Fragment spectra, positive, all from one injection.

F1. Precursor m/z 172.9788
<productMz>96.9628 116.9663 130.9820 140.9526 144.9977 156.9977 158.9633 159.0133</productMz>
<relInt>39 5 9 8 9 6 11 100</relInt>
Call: Reads as inorganic or metal-containing ion. This scan alone may not settle the call. RT = 1.6 min

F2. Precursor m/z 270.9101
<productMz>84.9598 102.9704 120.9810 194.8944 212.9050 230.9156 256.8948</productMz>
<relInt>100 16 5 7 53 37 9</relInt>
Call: Reads as inorganic or metal-containing ion. RT = 1.7 min

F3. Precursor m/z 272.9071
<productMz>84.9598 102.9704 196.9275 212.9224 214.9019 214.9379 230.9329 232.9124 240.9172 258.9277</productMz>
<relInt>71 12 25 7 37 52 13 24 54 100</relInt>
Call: Reads as inorganic or metal-containing ion. RT = 1.7 min

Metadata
Instrument: Q Exactive HF
Study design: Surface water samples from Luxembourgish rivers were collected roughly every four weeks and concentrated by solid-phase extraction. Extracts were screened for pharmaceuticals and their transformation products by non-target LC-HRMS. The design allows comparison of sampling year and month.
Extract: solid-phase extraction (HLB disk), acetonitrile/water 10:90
Setting: river, Luxembourg monitoring
Material: river surface water
Method: LC-HRMS Q Exactive HF, positive mode
Title: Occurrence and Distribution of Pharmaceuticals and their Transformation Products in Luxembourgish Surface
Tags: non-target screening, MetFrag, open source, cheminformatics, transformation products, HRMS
